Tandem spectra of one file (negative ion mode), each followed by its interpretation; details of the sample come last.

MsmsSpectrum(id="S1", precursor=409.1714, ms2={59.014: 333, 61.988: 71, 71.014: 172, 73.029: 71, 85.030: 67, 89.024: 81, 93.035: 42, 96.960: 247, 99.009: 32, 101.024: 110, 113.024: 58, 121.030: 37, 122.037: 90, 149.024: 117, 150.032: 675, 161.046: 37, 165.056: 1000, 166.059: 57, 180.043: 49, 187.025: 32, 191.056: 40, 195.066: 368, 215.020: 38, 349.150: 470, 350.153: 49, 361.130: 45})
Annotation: Likely formula C15H26O9 ([M+CH3COO]-, ion C17H29O11-). Energy setting: 27.5.
Peak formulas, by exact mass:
  59.014 = C2H3O2-
  71.014 = C3H3O2-
  73.029 = C3H5O2-
  85.030 = C4H5O2-
  89.024 = C3H5O3-
  93.035 = C6H5O-
  101.024 = C4H5O3-
  113.024 = C5H5O3-
  149.024 = C8H5O3-
  150.032 = C8H6O3-•
  165.056 = C9H9O3-
  191.056 = C7H11O6-
  195.066 = C10H11O4-

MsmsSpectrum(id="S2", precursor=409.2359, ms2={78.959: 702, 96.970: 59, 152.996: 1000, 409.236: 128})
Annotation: Likely the lipid LPA 16:0 (C19H39O7P, [M-H]-). Energy setting: 27.5.
Peak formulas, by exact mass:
  78.959 = O3P-
  96.970 = H2O4P-
  152.996 = C3H6O5P-
  409.236 = C19H38O7P- precursor

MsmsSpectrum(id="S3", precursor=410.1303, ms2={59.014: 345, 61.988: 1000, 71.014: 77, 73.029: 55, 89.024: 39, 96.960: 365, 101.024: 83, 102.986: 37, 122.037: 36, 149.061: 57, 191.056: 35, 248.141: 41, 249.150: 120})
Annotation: Low-mass fragments fit 101.024 C4H5O3-, 73.029 C3H5O2-, 71.014 C3H3O2-, 59.014 C2H3O2-. Energy setting: 27.5.

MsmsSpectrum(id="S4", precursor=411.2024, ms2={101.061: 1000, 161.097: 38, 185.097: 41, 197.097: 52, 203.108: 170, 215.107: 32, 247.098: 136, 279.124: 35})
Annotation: Likely formula C21H32O8 ([M-H]-, ion C21H31O8-). Class: Prenol lipids. Energy setting: 27.5.
Peak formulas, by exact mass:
  101.061 = C5H9O2-
  185.097 = C13H13O-
  197.097 = C14H13O-
  203.108 = C13H15O2-
  247.098 = C14H15O4-

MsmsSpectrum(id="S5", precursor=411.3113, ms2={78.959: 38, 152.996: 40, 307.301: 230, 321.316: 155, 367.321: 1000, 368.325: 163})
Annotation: Likely formula C24H44O5 ([M-H]-, ion C24H43O5-). Energy setting: 27.5.

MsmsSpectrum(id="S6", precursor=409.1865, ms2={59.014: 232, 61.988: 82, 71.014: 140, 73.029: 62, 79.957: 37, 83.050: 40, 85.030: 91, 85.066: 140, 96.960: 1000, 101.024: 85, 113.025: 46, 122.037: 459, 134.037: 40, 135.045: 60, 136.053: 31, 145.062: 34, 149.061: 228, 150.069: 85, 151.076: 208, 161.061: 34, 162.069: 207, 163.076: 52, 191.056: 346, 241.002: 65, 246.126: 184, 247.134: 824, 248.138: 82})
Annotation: Tentative composition C21H29O8-. Energy setting: 27.5.
Peak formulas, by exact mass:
  59.014 = C2H3O2-
  71.014 = C3H3O2-
  73.029 = C3H5O2-
  83.050 = C5H7O-
  85.030 = C4H5O2-
  85.066 = C5H9O-
  101.024 = C4H5O3-
  113.025 = C5H5O3-
  122.037 = C7H6O2-•
  135.045 = C8H7O2-
  149.061 = C9H9O2-
  151.076 = C9H11O2-
  162.069 = C10H10O2-•
  191.056 = C7H11O6-
  246.126 = C15H18O3-•

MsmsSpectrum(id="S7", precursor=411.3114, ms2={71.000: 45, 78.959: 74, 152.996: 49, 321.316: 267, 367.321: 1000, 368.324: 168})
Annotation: Likely formula C24H44O5 ([M-H]-, ion C24H43O5-). Energy setting: 27.5.

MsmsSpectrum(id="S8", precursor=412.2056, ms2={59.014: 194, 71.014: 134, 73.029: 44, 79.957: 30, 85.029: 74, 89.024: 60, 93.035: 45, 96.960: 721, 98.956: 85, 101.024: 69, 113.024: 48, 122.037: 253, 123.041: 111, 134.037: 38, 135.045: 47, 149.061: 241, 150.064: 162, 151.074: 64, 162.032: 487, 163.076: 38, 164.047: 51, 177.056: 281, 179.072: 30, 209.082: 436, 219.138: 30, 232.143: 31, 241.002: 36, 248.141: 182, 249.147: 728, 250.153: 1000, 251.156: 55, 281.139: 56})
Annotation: Precursor loses C6H10O5 to 250.153. Low-mass fragments fit 101.024 C4H5O3-, 89.024 C3H5O3-, 85.029 C4H5O2-, 71.014 C3H3O2-, 59.014 C2H3O2-. Energy setting: 27.5.

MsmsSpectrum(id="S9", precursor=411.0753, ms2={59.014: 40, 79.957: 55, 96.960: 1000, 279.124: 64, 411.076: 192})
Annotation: Candidate ion formulas, none certain: C18H19O9S-, score 0.56. The first would be C18H20O9S as [M-H]-. If C18H19O9S-: fragments: 279.124 C15H19O5-, 96.960 HO4S-, 59.014 C2H3O2-. Energy setting: 27.5.

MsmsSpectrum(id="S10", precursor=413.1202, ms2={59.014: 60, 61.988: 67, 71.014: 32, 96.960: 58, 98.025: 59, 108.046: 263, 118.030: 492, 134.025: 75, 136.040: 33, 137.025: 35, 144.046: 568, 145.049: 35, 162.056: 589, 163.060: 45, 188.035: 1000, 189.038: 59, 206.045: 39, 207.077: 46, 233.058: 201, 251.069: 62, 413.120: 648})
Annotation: Precursor loses C6H12O6 to 233.058. Low-mass fragments fit 144.046 C9H6NO-, 108.046 C6H6NO-, 98.025 C4H4NO2-, 59.014 C2H3O2-. Energy setting: 27.5.

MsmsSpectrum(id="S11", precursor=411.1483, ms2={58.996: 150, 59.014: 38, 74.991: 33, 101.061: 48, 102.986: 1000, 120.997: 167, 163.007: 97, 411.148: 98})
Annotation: Candidate ion formulas, none certain: C20H27O7S-, score 0.48. Energy setting: 27.5.

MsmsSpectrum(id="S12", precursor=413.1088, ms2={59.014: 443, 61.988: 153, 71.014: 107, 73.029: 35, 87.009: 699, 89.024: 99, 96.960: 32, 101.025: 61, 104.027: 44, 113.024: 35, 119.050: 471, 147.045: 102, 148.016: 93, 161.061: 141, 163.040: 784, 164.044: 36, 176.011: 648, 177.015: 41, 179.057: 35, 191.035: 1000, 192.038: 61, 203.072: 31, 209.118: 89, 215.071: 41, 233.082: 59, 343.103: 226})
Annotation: Low-mass fragments fit 119.050 C8H7O-, 101.025 C4H5O3-, 89.024 C3H5O3-, 87.009 C3H3O3-, 71.014 C3H3O2-, 59.014 C2H3O2-. Energy setting: 27.5.

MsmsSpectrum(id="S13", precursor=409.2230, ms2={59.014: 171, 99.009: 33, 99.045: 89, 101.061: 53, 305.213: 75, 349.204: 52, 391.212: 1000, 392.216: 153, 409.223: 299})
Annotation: Likely formula C22H34O7 ([M-H]-, ion C22H33O7-). Energy setting: 27.5.

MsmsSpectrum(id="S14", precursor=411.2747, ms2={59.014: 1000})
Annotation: Tentative composition C23H39O6-. Energy setting: 27.5.
Peak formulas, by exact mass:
  59.014 = C2H3O2-

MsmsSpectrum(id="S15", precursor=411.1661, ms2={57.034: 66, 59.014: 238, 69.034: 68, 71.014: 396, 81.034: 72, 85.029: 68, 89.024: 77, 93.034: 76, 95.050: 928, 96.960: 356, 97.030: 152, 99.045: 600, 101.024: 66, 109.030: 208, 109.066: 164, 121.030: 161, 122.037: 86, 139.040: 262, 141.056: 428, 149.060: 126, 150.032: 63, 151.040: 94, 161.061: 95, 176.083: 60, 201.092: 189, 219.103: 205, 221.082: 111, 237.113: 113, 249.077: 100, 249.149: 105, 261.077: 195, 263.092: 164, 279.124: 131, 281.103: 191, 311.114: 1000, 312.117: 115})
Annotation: Likely formula C20H28O9 ([M-H]-, ion C20H27O9-). Energy setting: 27.5.
Peak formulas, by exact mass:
  57.034 = C3H5O-
  59.014 = C2H3O2-
  69.034 = C4H5O-
  71.014 = C3H3O2-
  81.034 = C5H5O-
  85.029 = C4H5O2-
  89.024 = C3H5O3-
  93.034 = C6H5O-
  95.050 = C6H7O-
  97.030 = C5H5O2-
  99.045 = C5H7O2-
  101.024 = C4H5O3-
  109.030 = C6H5O2-
  109.066 = C7H9O-
  121.030 = C7H5O2-
  139.040 = C7H7O3-
  141.056 = C7H9O3-
  149.060 = C9H9O2-
  151.040 = C8H7O3-
  161.061 = C10H9O2-
  201.092 = C13H13O2-
  219.103 = C13H15O3-
  221.082 = C12H13O4-
  237.113 = C13H17O4-
  249.077 = C13H13O5-
  261.077 = C14H13O5-
  263.092 = C14H15O5-
  279.124 = C15H19O5-
  281.103 = C14H17O6-

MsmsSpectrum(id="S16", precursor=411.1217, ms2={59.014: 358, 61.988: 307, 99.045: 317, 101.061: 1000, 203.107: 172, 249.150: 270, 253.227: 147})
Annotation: Tentative composition C20H24ClO7-. Energy setting: 27.5.
Peak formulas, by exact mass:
  59.014 = C2H3O2-
  99.045 = C5H7O2-
  101.061 = C5H9O2-
  249.150 = C15H21O3-

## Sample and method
Source given for the study: Helianthus annuus
Acquired on: Q Exactive
Project: Reference metabolome of Helianthus annuus, several tissues, redundant spectra removed
